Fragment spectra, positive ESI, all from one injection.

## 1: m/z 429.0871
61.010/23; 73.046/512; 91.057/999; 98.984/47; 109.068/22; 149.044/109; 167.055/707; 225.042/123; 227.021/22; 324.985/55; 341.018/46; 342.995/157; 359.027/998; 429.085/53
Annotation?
Reads as siloxane background ion. (p = 0.95). It comes off at 121 s.

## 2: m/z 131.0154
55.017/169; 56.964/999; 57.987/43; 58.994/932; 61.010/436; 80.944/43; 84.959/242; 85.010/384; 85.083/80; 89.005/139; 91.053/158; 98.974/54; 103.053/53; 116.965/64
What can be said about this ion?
Ion formula probably C5H7O2S+. (p = 0.54). It comes off at 121 s.
Peak assignments: 55.017 = C3H3O+ (loss of C2H4OS); 58.994 = C2H3S+ (loss of C3H4O2); 61.010 = C2H5S+ (loss of C3H2O2); 85.010 = C4H5S+ (loss of CH2O2); 89.005 = C3H5OS+ (loss of C2H2O)

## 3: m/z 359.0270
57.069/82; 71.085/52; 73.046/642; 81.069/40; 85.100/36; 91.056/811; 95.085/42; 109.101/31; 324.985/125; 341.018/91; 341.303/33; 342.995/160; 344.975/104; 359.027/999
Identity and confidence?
Small ions: 95.085 C7H11+, 71.085 C5H11+, 57.069 C4H9+. Formula: undetermined. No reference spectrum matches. It comes off at 121 s.

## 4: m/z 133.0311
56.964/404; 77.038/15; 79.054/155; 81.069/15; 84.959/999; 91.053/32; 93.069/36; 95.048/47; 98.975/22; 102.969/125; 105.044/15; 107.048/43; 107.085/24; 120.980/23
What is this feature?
Ion formula probably C5H9O2S+. This ion alone may not settle the call. Some main peaks are unassigned, so the spectrum may be mixed. It comes off at 121 s.

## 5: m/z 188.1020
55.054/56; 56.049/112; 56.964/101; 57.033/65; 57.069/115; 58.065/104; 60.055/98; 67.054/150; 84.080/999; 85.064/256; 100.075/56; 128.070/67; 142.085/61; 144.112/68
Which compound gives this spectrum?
C7H14N3O3+; most likely C7H13N3O3 as [M+H]+. No structure assigned. (p = 0.84). It comes off at 121 s.
Peak assignments: 55.054 = C4H7+ (loss of C3H7N3O3); 56.049 = C3H6N+ (loss of C4H8N2O3); 57.033 = C3H5O+ (loss of C4H9N3O2); 57.069 = C4H9+ (loss of C3H5N3O3); 58.065 = C3H8N+ (loss of C4H6N2O3); 67.054 = C5H7+ (loss of C2H7N3O3); 84.080 = C5H10N+ (loss of C2H4N2O3); 85.064 = C5H9O+ (loss of C2H5N3O2); 100.075 = C5H10NO+ (loss of C2H4N2O2); 128.070 = C6H10NO2+ (loss of CH4N2O); 144.112 = C6H14N3O+ (loss of CO2)
Ranked candidates for C7H13N3O3 [M+H]+: 6-(diaminomethylideneamino)-2-oxohexanoic acid, NC(N)=NCCCCC(=O)C(=O)O (0.37); 5-guanidino-3-methyl-2-oxopentanoic acid, CC(CCNC(=N)N)C(=O)C(=O)O (0.10); none of these (0.53)

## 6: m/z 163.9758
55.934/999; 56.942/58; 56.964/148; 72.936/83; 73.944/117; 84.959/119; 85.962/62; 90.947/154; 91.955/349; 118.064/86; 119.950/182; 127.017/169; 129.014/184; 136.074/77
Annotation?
Probably not a sample metabolite as such: iron adduct ion, FeC3H8O4+. (p = 0.97). It comes off at 122 s.

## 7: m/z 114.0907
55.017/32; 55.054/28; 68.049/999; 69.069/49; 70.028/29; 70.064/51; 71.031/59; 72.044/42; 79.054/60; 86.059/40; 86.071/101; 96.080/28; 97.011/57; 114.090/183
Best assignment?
C6H12NO+; most likely C6H11NO as [M+H]+. No structure assigned. (p = 0.70). It comes off at 122 s.
Peak assignments: 68.049 = C4H6N+ (loss of C2H6O); 69.069 = C5H9+ (loss of CH3NO); 70.064 = C4H8N+ (loss of C2H4O); 72.044 = C3H6NO+ (loss of C3H6); 79.054 = C6H7+ (loss of H2O + NH3); 86.059 = C4H8NO+ (loss of C2H4); 114.090 = precursor
Ranked candidates for C6H11NO [M+H]+: Caprolactam, OC1=NCCCCC1 (0.16); 2-imino-4-methylpentanal, CC(C)CC(=N)C=O (0.05); 2-iminohexanal, CCCCC(=N)C=O (0.05); none of these (0.74)

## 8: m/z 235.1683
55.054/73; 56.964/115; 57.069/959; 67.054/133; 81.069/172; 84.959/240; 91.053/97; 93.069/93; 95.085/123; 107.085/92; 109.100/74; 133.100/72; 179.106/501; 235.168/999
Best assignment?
Tentatively 3,5-Ditert-butyl-4-hydroxybenzaldehyde, CC(C)(C)c1cc(C=O)cc(C(C)(C)C)c1O or a related isomer (C15H22O2, [M+H]+). (p = 0.53). It comes off at 122 s.
Peak assignments: 55.054 = C4H7+ (loss of C11H16O2); 57.069 = C4H9+ (loss of C11H14O2); 67.054 = C5H7+ (loss of C10H16O2); 81.069 = C6H9+ (loss of C9H14O2); 91.053 = C7H7+ (loss of C8H16O2); 93.069 = C7H9+ (loss of C8H14O2); 95.085 = C7H11+ (loss of C8H12O2); 107.085 = C8H11+ (loss of C7H12O2); 109.100 = C8H13+ (loss of C7H10O2); 133.100 = C10H13+ (loss of C5H10O2); 179.106 = C11H15O2+ (loss of C4H8); 235.168 = precursor
Ranked candidates for C15H22O2 [M+H]+: 3,5-Ditert-butyl-4-hydroxybenzaldehyde, CC(C)(C)c1cc(C=O)cc(C(C)(C)C)c1O (0.36); 3,5-Di-tert-butylsalicylaldehyde, CC(C)(C)c1cc(C=O)c(O)c(C(C)(C)C)c1 (0.12); none of these (0.52)

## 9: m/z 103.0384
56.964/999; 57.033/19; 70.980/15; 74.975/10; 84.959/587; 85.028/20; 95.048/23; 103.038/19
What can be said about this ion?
Ion formula probably C4H7O3+. This ion alone may not settle the call. Some main peaks are unassigned, so the spectrum may be mixed. It comes off at 123 s.

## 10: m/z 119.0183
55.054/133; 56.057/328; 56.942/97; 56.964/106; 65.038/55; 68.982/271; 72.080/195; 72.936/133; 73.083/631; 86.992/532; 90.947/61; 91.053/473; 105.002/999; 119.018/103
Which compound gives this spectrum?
Probably not a sample metabolite as such: magnesium adduct ion, MgC2H7O4+. (p = 0.87). It comes off at 123 s.

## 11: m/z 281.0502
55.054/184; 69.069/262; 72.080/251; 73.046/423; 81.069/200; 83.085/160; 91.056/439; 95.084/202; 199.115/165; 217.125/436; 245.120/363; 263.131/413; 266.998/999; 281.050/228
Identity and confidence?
Reads as siloxane background ion. This scan alone may not settle the call. (p = 0.93). It comes off at 123 s.

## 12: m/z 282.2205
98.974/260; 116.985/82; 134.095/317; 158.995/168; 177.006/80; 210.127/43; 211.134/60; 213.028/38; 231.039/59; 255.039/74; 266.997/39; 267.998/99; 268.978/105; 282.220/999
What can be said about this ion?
Composition C20H28N+; not identified further. It comes off at 123 s.

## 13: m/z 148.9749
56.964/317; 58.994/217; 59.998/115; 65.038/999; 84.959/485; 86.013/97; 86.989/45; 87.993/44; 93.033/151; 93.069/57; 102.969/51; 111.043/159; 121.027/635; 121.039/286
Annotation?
Mass differences fit CH2O2 + H2O to 84.959. Formula: undetermined. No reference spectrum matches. It comes off at 123 s.

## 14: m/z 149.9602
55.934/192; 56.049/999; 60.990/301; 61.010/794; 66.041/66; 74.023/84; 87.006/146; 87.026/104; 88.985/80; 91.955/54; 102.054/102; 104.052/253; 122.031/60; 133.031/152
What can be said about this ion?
Probably not a sample metabolite as such: iron adduct ion, FeC2H6O4+. This scan alone may not settle the call. (p = 0.95). It comes off at 123 s.

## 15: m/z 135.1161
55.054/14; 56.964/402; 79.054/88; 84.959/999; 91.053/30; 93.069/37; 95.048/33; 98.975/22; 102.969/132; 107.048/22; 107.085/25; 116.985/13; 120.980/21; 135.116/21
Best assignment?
Ion formula probably C10H15+. This ion alone may not settle the call. Some main peaks are unassigned, so the spectrum may be mixed. It comes off at 123 s.

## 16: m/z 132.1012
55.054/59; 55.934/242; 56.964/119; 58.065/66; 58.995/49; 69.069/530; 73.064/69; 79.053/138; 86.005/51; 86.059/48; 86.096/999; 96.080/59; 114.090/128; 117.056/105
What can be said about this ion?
Tentatively Isoleucine, CCC(C)C(N)C(=O)O or a related isomer (C6H13NO2, [M+H]+). Likely class: Carboxylic acids and derivatives. (p = 0.51). It comes off at 124 s.
Peak assignments: 55.054 = C4H7+ (loss of C2H7NO2); 58.065 = C3H8N+ (loss of C3H6O2); 69.069 = C5H9+ (loss of CH5NO2); 73.064 = C4H9O+ (loss of C2H5NO); 79.053 = C6H7+ (loss of 2 H2O + NH3); 86.059 = C4H8NO+ (loss of C2H6O); 86.096 = C5H12N+ (loss of CH2O2); 96.080 = C6H10N+ (loss of 2 H2O); 114.090 = C6H12NO+ (loss of H2O)
Ranked candidates for C6H13NO2 [M+H]+: Isoleucine, CCC(C)C(N)C(=O)O (0.51); Leucine, CC(C)CC(N)C(=O)O (0.05); none of these (0.44)

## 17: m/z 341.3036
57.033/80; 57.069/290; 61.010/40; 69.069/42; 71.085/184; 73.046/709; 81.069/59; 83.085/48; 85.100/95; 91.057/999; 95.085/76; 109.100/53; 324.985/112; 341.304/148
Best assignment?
Composition C21H41O3+; not identified further. This scan alone may not settle the call. Some main peaks are unassigned, so the spectrum may be mixed. It comes off at 124 s.

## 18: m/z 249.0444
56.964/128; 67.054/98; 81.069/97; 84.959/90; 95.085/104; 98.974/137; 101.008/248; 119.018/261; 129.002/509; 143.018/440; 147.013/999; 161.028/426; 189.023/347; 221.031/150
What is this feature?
Mass differences fit C2H4O2 to 189.023. Formula: undetermined. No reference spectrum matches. It comes off at 124 s.

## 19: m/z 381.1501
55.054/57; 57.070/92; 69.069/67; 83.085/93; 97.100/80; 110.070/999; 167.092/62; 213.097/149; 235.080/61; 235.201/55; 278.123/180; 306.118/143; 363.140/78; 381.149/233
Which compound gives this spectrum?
Ion formula probably C15H21N6O6+. (p = 0.64). It comes off at 124 s.
Peak assignments: 55.054 = C4H7+; 57.070 = C4H9+; 69.069 = C5H9+; 83.085 = C6H11+; 97.100 = C7H13+; 110.070 = C5H8N3+; 167.092 = C7H11N4O+; 213.097 = C8H13N4O3+ (loss of C7H8N2O3); 235.080 = C10H11N4O3+ (loss of C5H10N2O3); 278.123 = C12H16N5O3+ (loss of C3H5NO3); 306.118 = C13H16N5O4+ (loss of C2H5NO2); 363.140 = C15H19N6O5+ (loss of H2O); 381.149 = precursor

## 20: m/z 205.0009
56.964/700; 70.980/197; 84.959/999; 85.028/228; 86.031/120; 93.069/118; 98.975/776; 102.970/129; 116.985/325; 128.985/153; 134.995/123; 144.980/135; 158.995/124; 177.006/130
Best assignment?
Probably not a sample metabolite as such: calcium adduct ion, CaC5H9O6+. (p = 0.69). It comes off at 124 s.

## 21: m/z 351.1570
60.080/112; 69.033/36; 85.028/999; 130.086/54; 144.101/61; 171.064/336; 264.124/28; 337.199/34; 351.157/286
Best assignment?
Ion formula probably C14H27N2O6S+. (p = 0.63). It comes off at 124 s.
Peak assignments: 60.080 = C3H10N+; 85.028 = C4H5O2+; 130.086 = C6H12NO2+; 144.101 = C7H14NO2+; 171.064 = C8H11O4+ (loss of C6H16N2O2S); 351.157 = precursor
Ranked candidates for C14H26N2O6S [M+H]+: CC(CC(=O)OC(CC(=O)[O-])C[N+](C)(C)C)SCC(N)C(=O)O (in silico) (0.12); none of these (0.88)

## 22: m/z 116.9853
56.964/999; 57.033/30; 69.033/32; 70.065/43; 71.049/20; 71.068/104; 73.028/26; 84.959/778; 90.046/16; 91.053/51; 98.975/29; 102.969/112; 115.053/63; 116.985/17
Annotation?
Reads as inorganic or metal-containing ion. (p = 0.80). It comes off at 125 s.

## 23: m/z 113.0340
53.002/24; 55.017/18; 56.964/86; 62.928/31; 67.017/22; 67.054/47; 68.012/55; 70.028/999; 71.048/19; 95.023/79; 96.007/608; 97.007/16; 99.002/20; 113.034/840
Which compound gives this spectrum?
Tentatively Uracil, O=c1cc[nH]c(=O)[nH]1 (C4H4N2O2, [M+H]+). (p = 0.61). It comes off at 125 s.
Peak assignments: 68.012 = C3H2NO+ (loss of CH3NO); 70.028 = C3H4NO+ (loss of HNCO); 95.023 = C4H3N2O+ (loss of H2O); 96.007 = C4H2NO2+ (loss of NH3); 113.034 = precursor
Ranked candidates for C4H4N2O2 [M+H]+: Uracil, O=c1cc[nH]c(=O)[nH]1 (0.61); none of these (0.39)

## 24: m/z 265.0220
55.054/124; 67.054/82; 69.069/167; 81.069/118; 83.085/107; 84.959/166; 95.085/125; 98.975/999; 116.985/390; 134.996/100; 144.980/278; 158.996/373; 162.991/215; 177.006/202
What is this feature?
Probably not a sample metabolite as such: calcium adduct ion, CaC7H13O8+. This scan alone may not settle the call. (p = 0.90). It comes off at 125 s.

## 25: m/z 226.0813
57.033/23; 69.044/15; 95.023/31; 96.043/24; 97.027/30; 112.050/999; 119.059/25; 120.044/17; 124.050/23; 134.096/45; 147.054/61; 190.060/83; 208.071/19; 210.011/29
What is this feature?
Tentatively Ancitabine, N=c1ccn2c(n1)OC1C(O)C(CO)OC12 (C9H11N3O4, [M+H]+). (p = 0.59). It comes off at 125 s.
Peak assignments: 112.050 = C4H6N3O+ (loss of C5H6O3); 147.054 = C8H7N2O+ (loss of CH5NO3); 190.060 = C9H8N3O2+ (loss of 2 H2O)
Ranked candidates for C9H11N3O4 [M+H]+: Ancitabine, N=c1ccn2c(n1)OC1C(O)C(CO)OC12 (0.59); 3'-deoxy-3',4'-didehydro-cytidine, Nc1ccn(C2OC(CO)=CC2O)c(=O)n1 (0.08); N=c1ccn2c(n1)OCC1C(O)C(O)OC12 (0.08); N=c1ccn2c(n1)OC1C(CO)C(O)OC12 (0.07); none of these (0.18)

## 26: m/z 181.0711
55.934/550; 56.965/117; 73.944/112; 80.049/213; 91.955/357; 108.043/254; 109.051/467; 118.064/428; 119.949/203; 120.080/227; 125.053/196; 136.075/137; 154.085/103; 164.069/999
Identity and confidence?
Ion formula probably C7H9N4O2+. Some main peaks are unassigned, so the spectrum may be mixed. It comes off at 125 s.

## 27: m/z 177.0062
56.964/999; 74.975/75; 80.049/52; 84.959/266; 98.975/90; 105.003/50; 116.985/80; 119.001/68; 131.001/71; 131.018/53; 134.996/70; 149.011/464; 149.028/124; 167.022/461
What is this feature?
Probably not a sample metabolite as such: calcium adduct ion, CaC4H9O5+. (p = 0.90). It comes off at 126 s.

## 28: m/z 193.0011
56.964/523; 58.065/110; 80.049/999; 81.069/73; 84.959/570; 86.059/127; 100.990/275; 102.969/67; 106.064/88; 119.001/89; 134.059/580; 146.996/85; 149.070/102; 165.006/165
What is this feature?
Probably not a sample metabolite as such: calcium adduct ion, CaC4H9O6+. This scan alone may not settle the call. (p = 0.76). It comes off at 126 s.

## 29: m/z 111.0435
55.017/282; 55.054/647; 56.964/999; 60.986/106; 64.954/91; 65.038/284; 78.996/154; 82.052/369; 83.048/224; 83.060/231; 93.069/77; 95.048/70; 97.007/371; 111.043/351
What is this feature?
C6H7O2+; most likely C6H6O2 as [M+H]+. No structure assigned. It comes off at 126 s.

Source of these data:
Species: Homo sapiens
Instrument: Orbitrap Fusion Lumos
Study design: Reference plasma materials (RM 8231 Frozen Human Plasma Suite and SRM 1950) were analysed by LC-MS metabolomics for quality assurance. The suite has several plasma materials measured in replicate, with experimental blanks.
Group: suite 1 material B
Method: C18 HSS T3, positive mode
Material: plasma (NIST RM 8231 suite)
Extract: cold ethanol protein precipitation
Data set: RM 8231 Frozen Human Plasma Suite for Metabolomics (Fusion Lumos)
